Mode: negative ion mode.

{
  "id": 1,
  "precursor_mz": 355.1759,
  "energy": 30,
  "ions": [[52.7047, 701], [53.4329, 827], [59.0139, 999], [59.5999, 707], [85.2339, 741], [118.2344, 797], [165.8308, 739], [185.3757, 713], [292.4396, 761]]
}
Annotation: Ion formula probably C18H27O7-. A better scan would help confirm this. Much of the strong signal is not assigned to this ion. The spectrum may be mixed. RT 19.4 min.

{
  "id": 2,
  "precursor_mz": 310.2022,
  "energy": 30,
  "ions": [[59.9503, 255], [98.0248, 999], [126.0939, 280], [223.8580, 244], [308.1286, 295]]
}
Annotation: Ion formula probably C17H28NO4-. RT 19.4 min.

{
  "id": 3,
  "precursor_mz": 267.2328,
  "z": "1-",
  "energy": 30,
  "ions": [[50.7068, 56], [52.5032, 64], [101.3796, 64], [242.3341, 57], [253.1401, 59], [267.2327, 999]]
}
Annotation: Ion formula probably C17H31O2-. Possibly formed in the source. RT 19.4 min.

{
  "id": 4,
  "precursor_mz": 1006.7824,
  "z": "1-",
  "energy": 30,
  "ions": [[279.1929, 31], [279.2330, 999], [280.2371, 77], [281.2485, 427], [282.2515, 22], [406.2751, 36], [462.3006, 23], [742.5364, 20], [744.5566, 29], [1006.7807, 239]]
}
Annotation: Likely formula C59H110NO9P ([M-H]-, ion C59H109NO9P-). Likely class: Glycerophospholipids. (p = 0.98). RT 19.4 min.
Assigned peaks: 1006.7807: precursor | 281.2485: C18H33O2- | 279.2330: C18H31O2-
Ranked candidates for C59H110NO9P [M-H]-: CCCCCC=CCC=CCCCCCCCC(=O)OCC(COP(=O)(O)OCCNC(=O)CCCCCCCCCCCCCCCCC)OC(=O)CCCCCCCC=CCCCCCCCC 0.29 | other 0.71

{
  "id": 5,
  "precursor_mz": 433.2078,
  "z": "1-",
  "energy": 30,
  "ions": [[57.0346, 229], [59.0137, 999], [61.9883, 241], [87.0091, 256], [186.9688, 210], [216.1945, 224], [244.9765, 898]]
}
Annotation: Ion formula probably C20H33O10-. A better scan would help confirm this. Much of the strong signal is not assigned to this ion. The spectrum may be mixed. RT 19.4 min.

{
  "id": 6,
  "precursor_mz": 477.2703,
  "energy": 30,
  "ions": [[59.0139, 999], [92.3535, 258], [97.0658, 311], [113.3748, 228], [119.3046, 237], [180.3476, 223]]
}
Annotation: Ion formula probably C23H41O10-. This ion alone may not settle the call. (p = 0.78) The spectrum may be mixed. RT 19.4 min.
Assigned peaks: 97.0658: C6H9O- | 59.0139: C2H3O2-

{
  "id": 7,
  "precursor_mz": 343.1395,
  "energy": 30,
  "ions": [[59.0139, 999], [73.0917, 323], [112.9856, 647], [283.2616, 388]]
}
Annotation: Ion formula C16H23O8-; adduct and structure open. A better scan would help confirm this. The spectrum may be mixed. RT 19.4 min.

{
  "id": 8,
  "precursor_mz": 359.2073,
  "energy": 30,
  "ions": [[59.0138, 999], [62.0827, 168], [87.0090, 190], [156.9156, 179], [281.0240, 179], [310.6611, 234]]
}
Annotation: Ion formula C18H31O7-; adduct and structure open. A better scan would help confirm this. (p = 0.92) The spectrum may be mixed. RT 19.4 min.
Assigned peaks: 87.0090: C3H3O3- | 59.0138: C2H3O2-

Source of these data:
Mass spectrometer: Thermo Orbitrap ID-X Tribrid
Preparation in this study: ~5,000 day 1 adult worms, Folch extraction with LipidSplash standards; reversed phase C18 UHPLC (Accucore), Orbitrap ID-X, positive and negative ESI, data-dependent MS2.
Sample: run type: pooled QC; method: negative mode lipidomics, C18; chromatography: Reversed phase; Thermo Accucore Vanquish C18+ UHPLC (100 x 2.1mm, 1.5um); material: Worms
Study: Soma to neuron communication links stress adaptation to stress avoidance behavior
